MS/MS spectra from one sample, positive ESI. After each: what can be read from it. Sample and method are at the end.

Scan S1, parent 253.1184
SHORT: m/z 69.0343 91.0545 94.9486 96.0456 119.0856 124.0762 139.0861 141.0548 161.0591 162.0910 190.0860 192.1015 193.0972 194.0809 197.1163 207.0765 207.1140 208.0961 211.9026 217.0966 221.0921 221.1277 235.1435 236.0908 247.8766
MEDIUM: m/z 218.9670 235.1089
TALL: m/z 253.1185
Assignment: Likely formula C12H16N2O4 ([M+H]+, ion C12H17N2O4+). Elutes at 1.3 min.
Ranked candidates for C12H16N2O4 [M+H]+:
(south)-methanocarba-thymidine, Cc1cn(C23CC(O)C(CO)C2C3)c(=O)[nH]c1=O, p=18%
3-ethyl-2,5-pyrazinedipropanoic acid, CCc1nc(CCC(=O)O)cnc1CCC(=O)O, p=7%
not listed, p=75%
Peak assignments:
m/z 69.0343 C4H5O+ loss of C8H12N2O3
m/z 91.0545 C7H7+ loss of C5H10N2O4
m/z 96.0456 C5H6NO+ loss of C7H11NO3
m/z 119.0856 C9H11+ loss of C3H6N2O4
m/z 124.0762 C7H10NO+ loss of C5H7NO3
m/z 139.0861 C7H11N2O+ loss of C5H6O3
m/z 141.0548 C7H9O3+ loss of C5H8N2O
m/z 162.0910 C10H12NO+ loss of C2H5NO3
m/z 190.0860 C11H12NO2+ loss of CH5NO2
m/z 192.1015 C11H14NO2+ loss of CH3NO2
m/z 193.0972 C10H13N2O2+ loss of C2H4O2
m/z 194.0809 C10H12NO3+ loss of C2H5NO
m/z 207.0765 C10H11N2O3+ loss of C2H6O
m/z 207.1140 C11H15N2O2+ loss of CH2O2
m/z 221.0921 C11H13N2O3+ loss of CH4O
m/z 235.1089 C12H15N2O3+ loss of H2O
m/z 253.1185 C12H17N2O4+ (precursor)

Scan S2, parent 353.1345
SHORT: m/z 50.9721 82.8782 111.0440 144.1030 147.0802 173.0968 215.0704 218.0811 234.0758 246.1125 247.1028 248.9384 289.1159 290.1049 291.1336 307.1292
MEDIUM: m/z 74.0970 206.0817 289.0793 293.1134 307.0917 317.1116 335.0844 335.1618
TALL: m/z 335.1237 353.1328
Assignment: Losses from the precursor: CH2O2 to 307.1292, C2H4O2 to 293.1134. Fragments with one fitting formula: 111.0440 C6H7O2+, 74.0970 C4H12N+. Elutes at 1.3 min.

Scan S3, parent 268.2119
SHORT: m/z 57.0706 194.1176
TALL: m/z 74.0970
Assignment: Best ion formula, uncertain: C12H30NO5+. Elutes at 1.3 min.
Peak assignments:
m/z 57.0706 C4H9+

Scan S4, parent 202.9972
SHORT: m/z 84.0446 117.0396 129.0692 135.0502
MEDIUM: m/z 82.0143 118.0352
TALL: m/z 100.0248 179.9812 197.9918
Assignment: Reads as magnesium adduct ion (MgC4H7N2O4S+). Elutes at 1.3 min.

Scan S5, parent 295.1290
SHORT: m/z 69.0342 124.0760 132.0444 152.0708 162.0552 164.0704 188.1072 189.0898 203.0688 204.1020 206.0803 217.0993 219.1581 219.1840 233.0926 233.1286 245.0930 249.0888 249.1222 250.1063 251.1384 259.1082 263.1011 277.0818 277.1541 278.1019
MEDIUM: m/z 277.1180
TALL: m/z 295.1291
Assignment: The ion is C14H19N2O5+. Elutes at 1.3 min.

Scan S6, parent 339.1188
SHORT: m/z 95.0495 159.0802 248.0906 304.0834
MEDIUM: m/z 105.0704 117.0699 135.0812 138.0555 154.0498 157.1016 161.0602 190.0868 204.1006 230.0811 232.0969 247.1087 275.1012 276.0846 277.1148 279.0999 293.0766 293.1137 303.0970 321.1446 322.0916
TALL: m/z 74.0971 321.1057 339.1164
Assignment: Best ion formula, uncertain: C15H19N2O7+. Elutes at 1.3 min.
Peak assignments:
m/z 74.0971 C4H12N+
m/z 95.0495 C6H7O+
m/z 105.0704 C8H9+
m/z 117.0699 C9H9+
m/z 135.0812 C9H11O+
m/z 138.0555 C7H8NO2+
m/z 154.0498 C7H8NO3+ loss of C8H11NO4
m/z 157.1016 C12H13+ loss of C3H6N2O7
m/z 159.0802 C11H11O+ loss of C4H8N2O6
m/z 161.0602 C10H9O2+ loss of C5H10N2O5
m/z 190.0868 C11H12NO2+ loss of C4H7NO5
m/z 230.0811 C13H12NO3+ loss of C2H7NO4
m/z 232.0969 C13H14NO3+ loss of C2H5NO4
m/z 247.1087 C13H15N2O3+ loss of C2H4O4
m/z 275.1012 C11H17NO7+•
m/z 293.1137 C14H17N2O5+ loss of CH2O2
m/z 304.0834 C15H14NO6+ loss of H2O + NH3
m/z 339.1164 C15H19N2O7+ (precursor)

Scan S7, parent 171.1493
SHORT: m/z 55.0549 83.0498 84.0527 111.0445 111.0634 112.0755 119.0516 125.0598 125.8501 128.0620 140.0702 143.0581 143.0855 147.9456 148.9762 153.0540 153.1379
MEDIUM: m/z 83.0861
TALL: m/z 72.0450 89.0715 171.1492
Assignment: Likely formula C9H18N2O ([M+H]+, ion C9H19N2O+). Elutes at 1.3 min.
Ranked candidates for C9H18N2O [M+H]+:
3-Cyclohexyl-1,1-dimethylurea, CN(C)C(=O)NC1CCCCC1, p=14%
not listed, p=86%
Peak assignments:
m/z 55.0549 C4H7+ loss of C5H12N2O
m/z 72.0450 C3H6NO+ loss of C6H13N
m/z 83.0498 C5H7O+ loss of C4H12N2
m/z 83.0861 C6H11+ loss of C3H8N2O
m/z 89.0715 C3H9N2O+ loss of C6H10
m/z 171.1492 C9H19N2O+ (precursor)

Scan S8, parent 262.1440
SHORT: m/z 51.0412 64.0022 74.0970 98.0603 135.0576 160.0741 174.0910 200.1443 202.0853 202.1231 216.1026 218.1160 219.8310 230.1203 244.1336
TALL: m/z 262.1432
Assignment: Best ion formula, uncertain: C15H20NO3+. Elutes at 1.3 min.
Peak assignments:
m/z 74.0970 C4H12N+ loss of C11H8O3
m/z 98.0603 C5H8NO+ loss of C10H12O2
m/z 174.0910 C11H12NO+ loss of C4H8O2
m/z 200.1443 C14H18N+ loss of CH2O3
m/z 202.1231 C13H16NO+ loss of C2H4O2
m/z 216.1026 C13H14NO2+ loss of C2H6O
m/z 244.1336 C15H18NO2+ loss of H2O
m/z 262.1432 C15H20NO3+ (precursor)

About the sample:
Source given for the study: environmental samples
Mass spectrometer: Q Exactive
Study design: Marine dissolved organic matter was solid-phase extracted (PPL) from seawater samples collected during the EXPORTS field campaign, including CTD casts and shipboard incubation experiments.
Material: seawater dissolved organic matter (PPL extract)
Setting: CTD cast seawater
Method: LC-MS/MS positive mode, Q Exactive
Title: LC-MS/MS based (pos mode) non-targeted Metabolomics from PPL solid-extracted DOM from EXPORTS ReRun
